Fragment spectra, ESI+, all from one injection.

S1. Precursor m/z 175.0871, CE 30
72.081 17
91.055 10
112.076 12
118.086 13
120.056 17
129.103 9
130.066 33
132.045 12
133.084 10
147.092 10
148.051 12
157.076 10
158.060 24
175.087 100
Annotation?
Tentative composition C10H11N2O+. Confidence 0.59.
Fragment ions: 91.055 C7H7+ loss of C3H4N2O; 130.066 C9H8N+ loss of CH3NO; 132.045 C8H6NO+ loss of C2H5N; 147.092 C9H11N2+ loss of CO; 157.076 C10H9N2+ loss of H2O; 158.060 C10H8NO+ loss of NH3; 175.087 precursor

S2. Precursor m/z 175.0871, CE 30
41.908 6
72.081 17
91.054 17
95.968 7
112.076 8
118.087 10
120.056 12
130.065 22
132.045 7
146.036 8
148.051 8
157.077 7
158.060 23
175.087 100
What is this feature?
Tentative composition C10H11N2O+.

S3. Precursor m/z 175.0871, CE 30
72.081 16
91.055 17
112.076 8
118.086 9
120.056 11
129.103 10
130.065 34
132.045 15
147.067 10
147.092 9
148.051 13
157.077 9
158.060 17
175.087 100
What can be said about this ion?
Tentative composition C10H11N2O+. Confidence 0.59.
Candidates for C10H10N2O [M+H]+, with the chance of each: indole-3-acetamide, NC(=O)Cc1c[nH]c2ccccc12 0.30; not listed 0.70
Fragment ions: 91.055 C7H7+ loss of C3H4N2O; 130.065 C9H8N+ loss of CH3NO; 132.045 C8H6NO+ loss of C2H5N; 147.092 C9H11N2+ loss of CO; 157.077 C10H9N2+ loss of H2O; 158.060 C10H8NO+ loss of NH3; 175.087 precursor

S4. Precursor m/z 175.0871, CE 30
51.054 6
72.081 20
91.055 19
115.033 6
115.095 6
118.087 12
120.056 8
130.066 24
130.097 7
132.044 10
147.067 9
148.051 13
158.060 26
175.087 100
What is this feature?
Tentative composition C10H11N2O+.

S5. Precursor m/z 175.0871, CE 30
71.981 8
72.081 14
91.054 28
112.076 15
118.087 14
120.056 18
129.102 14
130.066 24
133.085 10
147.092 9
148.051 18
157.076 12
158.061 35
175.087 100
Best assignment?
Tentative composition C10H11N2O+.

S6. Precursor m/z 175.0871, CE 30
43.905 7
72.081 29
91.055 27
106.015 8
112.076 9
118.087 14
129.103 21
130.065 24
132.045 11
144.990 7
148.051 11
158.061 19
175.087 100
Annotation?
Tentative composition C10H11N2O+.

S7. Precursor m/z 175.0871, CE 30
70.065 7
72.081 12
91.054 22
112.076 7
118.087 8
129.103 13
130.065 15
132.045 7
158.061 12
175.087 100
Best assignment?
Tentative composition C10H11N2O+. Confidence 0.59.
Fragment ions: 70.065 C4H8N+; 91.054 C7H7+ loss of C3H4N2O; 130.065 C9H8N+ loss of CH3NO; 132.045 C8H6NO+ loss of C2H5N; 158.061 C10H8NO+ loss of NH3; 175.087 precursor

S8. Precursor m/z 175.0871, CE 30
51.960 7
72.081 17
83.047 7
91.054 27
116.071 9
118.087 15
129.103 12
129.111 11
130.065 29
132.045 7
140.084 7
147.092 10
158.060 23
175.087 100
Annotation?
Ion formula C10H11N2O+; adduct and structure open. This scan alone may not settle the call.

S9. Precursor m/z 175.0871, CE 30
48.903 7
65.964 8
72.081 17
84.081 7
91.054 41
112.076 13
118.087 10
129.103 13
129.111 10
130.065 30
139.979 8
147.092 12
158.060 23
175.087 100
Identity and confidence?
Tentative composition C10H11N2O+. Confidence 0.59.
Fragment ions: 91.054 C7H7+ loss of C3H4N2O; 130.065 C9H8N+ loss of CH3NO; 147.092 C9H11N2+ loss of CO; 158.060 C10H8NO+ loss of NH3; 175.087 precursor

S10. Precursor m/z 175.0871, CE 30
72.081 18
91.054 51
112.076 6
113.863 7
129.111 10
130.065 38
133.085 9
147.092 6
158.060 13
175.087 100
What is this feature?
Tentative composition C10H11N2O+. Confidence 0.59.
Fragment ions: 91.054 C7H7+ loss of C3H4N2O; 130.065 C9H8N+ loss of CH3NO; 147.092 C9H11N2+ loss of CO; 158.060 C10H8NO+ loss of NH3; 175.087 precursor

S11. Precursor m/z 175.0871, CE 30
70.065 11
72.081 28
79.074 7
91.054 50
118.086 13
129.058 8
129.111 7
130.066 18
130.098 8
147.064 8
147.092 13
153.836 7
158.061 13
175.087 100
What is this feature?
Tentative composition C10H11N2O+. Confidence 0.54.
Fragment ions: 70.065 C4H8N+; 91.054 C7H7+ loss of C3H4N2O; 129.058 C9H7N+•; 130.066 C9H8N+ loss of CH3NO; 147.092 C9H11N2+ loss of CO; 158.061 C10H8NO+ loss of NH3; 175.087 precursor

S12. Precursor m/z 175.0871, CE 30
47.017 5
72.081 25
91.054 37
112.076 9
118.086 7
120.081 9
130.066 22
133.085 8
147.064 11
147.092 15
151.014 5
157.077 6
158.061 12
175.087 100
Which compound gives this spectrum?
Tentative composition C10H11N2O+. Confidence 0.59.
Fragment ions: 91.054 C7H7+ loss of C3H4N2O; 120.081 C8H10N+ loss of C2HNO; 130.066 C9H8N+ loss of CH3NO; 147.092 C9H11N2+ loss of CO; 157.077 C10H9N2+ loss of H2O; 158.061 C10H8NO+ loss of NH3; 175.087 precursor

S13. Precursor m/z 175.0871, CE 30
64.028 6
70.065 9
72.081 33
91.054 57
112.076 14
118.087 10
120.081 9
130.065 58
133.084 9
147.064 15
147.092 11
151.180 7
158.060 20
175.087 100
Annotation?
Tentative composition C10H11N2O+. Confidence 0.59.
Fragment ions: 70.065 C4H8N+; 91.054 C7H7+ loss of C3H4N2O; 120.081 C8H10N+ loss of C2HNO; 130.065 C9H8N+ loss of CH3NO; 147.092 C9H11N2+ loss of CO; 158.060 C10H8NO+ loss of NH3; 175.087 precursor

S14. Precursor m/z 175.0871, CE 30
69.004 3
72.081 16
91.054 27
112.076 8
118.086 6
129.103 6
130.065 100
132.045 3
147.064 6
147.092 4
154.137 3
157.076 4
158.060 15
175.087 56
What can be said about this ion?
Likely indole-3-acetamide, NC(=O)Cc1c[nH]c2ccccc12 (C10H10N2O, [M+H]+). Confidence 0.71.
Candidates for C10H10N2O [M+H]+, with the chance of each: indole-3-acetamide, NC(=O)Cc1c[nH]c2ccccc12 0.71; N-(1H-indol-3-ylmethyl)formamide, O=CNCc1c[nH]c2ccccc12 0.05; not listed 0.24
Fragment ions: 91.054 C7H7+ loss of C3H4N2O; 130.065 C9H8N+ indolylmethyl (quinolinium); 147.092 C9H11N2+ loss of CO; 157.076 C10H9N2+ loss of H2O; 158.060 C10H8NO+ loss of NH3; 175.087 precursor

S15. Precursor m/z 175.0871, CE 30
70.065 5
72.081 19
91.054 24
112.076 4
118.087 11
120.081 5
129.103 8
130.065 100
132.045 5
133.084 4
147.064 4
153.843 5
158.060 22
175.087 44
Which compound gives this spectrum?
Likely indole-3-acetamide, NC(=O)Cc1c[nH]c2ccccc12 (C10H10N2O, [M+H]+). Confidence 0.70.
Candidates for C10H10N2O [M+H]+, with the chance of each: indole-3-acetamide, NC(=O)Cc1c[nH]c2ccccc12 0.70; N-(1H-indol-3-ylmethyl)formamide, O=CNCc1c[nH]c2ccccc12 0.05; not listed 0.25
Fragment ions: 70.065 C4H8N+; 91.054 C7H7+ loss of C3H4N2O; 120.081 C8H10N+ loss of C2HNO; 130.065 C9H8N+ indolylmethyl (quinolinium); 132.045 C8H6NO+ loss of C2H5N; 158.060 C10H8NO+ loss of NH3; 175.087 precursor

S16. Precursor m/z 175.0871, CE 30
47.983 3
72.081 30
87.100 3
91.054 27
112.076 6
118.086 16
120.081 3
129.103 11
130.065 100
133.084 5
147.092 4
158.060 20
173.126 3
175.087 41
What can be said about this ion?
Likely indole-3-acetamide, NC(=O)Cc1c[nH]c2ccccc12 (C10H10N2O, [M+H]+). Confidence 0.71.
Candidates for C10H10N2O [M+H]+, with the chance of each: indole-3-acetamide, NC(=O)Cc1c[nH]c2ccccc12 0.71; N-(1H-indol-3-ylmethyl)formamide, O=CNCc1c[nH]c2ccccc12 0.05; not listed 0.24
Fragment ions: 91.054 C7H7+ loss of C3H4N2O; 130.065 C9H8N+ indolylmethyl (quinolinium); 147.092 C9H11N2+ loss of CO; 158.060 C10H8NO+ loss of NH3; 175.087 precursor

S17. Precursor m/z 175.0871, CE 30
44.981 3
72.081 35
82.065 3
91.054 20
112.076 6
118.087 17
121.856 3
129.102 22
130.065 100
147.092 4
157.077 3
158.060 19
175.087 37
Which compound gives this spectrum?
Likely indole-3-acetamide, NC(=O)Cc1c[nH]c2ccccc12 (C10H10N2O, [M+H]+). Confidence 0.72.
Candidates for C10H10N2O [M+H]+, with the chance of each: indole-3-acetamide, NC(=O)Cc1c[nH]c2ccccc12 0.72; N-(1H-indol-3-ylmethyl)formamide, O=CNCc1c[nH]c2ccccc12 0.05; not listed 0.23
Fragment ions: 91.054 C7H7+ loss of C3H4N2O; 130.065 C9H8N+ indolylmethyl (quinolinium); 158.060 C10H8NO+ loss of NH3; 175.087 precursor

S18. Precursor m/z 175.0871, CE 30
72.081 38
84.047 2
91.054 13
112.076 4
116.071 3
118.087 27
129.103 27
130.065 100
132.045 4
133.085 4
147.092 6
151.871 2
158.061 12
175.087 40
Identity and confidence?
Likely indole-3-acetamide, NC(=O)Cc1c[nH]c2ccccc12 (C10H10N2O, [M+H]+). Confidence 0.72.
Candidates for C10H10N2O [M+H]+, with the chance of each: indole-3-acetamide, NC(=O)Cc1c[nH]c2ccccc12 0.72; N-(1H-indol-3-ylmethyl)formamide, O=CNCc1c[nH]c2ccccc12 0.05; not listed 0.23
Fragment ions: 91.054 C7H7+ loss of C3H4N2O; 130.065 C9H8N+ indolylmethyl (quinolinium); 132.045 C8H6NO+ loss of C2H5N; 147.092 C9H11N2+ loss of CO; 158.061 C10H8NO+ loss of NH3; 175.087 precursor

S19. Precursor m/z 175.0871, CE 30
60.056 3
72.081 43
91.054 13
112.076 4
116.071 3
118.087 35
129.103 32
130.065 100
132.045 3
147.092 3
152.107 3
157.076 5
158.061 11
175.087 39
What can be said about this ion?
Likely indole-3-acetamide, NC(=O)Cc1c[nH]c2ccccc12 (C10H10N2O, [M+H]+). Confidence 0.72.
Candidates for C10H10N2O [M+H]+, with the chance of each: indole-3-acetamide, NC(=O)Cc1c[nH]c2ccccc12 0.72; N-(1H-indol-3-ylmethyl)formamide, O=CNCc1c[nH]c2ccccc12 0.05; not listed 0.23
Fragment ions: 91.054 C7H7+ loss of C3H4N2O; 130.065 C9H8N+ indolylmethyl (quinolinium); 157.076 C10H9N2+ loss of H2O; 158.061 C10H8NO+ loss of NH3; 175.087 precursor

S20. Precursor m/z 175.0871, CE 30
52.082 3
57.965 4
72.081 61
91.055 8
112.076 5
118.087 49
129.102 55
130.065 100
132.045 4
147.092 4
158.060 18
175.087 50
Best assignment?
Likely indole-3-acetamide, NC(=O)Cc1c[nH]c2ccccc12 (C10H10N2O, [M+H]+).

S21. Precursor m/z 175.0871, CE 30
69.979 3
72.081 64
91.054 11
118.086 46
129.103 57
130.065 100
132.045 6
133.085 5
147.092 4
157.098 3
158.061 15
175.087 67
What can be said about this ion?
Likely indole-3-acetamide, NC(=O)Cc1c[nH]c2ccccc12 (C10H10N2O, [M+H]+).

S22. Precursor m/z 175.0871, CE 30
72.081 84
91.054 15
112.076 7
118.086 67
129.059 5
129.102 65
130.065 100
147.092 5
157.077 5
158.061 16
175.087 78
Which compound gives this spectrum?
Likely indole-3-acetamide, NC(=O)Cc1c[nH]c2ccccc12 (C10H10N2O, [M+H]+).

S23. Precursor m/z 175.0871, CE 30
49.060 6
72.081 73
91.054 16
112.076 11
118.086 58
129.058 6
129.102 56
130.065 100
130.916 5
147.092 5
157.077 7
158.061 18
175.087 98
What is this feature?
Likely indole-3-acetamide, NC(=O)Cc1c[nH]c2ccccc12 (C10H10N2O, [M+H]+).

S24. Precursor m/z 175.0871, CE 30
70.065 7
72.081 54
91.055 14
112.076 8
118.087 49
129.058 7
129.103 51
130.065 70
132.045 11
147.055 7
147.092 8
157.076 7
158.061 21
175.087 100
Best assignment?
Likely indole-3-acetamide, NC(=O)Cc1c[nH]c2ccccc12 (C10H10N2O, [M+H]+).

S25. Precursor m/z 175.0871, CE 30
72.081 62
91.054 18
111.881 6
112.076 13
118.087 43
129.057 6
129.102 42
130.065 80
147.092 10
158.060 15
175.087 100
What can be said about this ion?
Likely indole-3-acetamide, NC(=O)Cc1c[nH]c2ccccc12 (C10H10N2O, [M+H]+).

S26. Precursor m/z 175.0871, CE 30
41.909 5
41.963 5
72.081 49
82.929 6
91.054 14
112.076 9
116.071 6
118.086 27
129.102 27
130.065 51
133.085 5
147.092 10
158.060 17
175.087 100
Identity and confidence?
Tentative composition C10H11N2O+.

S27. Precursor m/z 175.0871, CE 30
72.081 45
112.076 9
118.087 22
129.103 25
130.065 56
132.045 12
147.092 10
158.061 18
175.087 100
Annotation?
Tentative composition C10H11N2O+.

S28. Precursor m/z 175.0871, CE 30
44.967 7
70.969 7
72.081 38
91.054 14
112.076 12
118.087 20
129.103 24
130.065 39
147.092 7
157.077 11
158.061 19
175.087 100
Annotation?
Ion formula C10H11N2O+; adduct and structure open. This scan alone may not settle the call.

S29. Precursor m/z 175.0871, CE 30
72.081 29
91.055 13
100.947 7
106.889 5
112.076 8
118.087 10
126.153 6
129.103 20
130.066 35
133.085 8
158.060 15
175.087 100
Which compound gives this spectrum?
Tentative composition C10H11N2O+.

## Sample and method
Source: Bacteroides uniformis
Instrument: Thermo Orbitrap Exploris 480
Study design: Culture supernatants of Bacteroides uniformis strains isolated from the gut microbiota of donors were profiled for indole derivatives. The design compares strains by donor group, with three replicate cultures per strain.
Preparation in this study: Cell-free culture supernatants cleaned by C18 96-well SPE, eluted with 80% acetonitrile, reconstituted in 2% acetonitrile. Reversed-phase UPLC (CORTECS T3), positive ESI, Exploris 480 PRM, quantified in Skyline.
Strain: strain A5
Material: culture supernatant
Medium: tryptic soy broth
This injection: chromatography: Reversed phase; CORTECS UPLC T3 (50 x 2.1mm, 1.6um)
Data set: Fast Targeted Metabolomics for Analyzing Metabolic Diversity of Bacterial Indole Derivatives - gut bacterial cultures
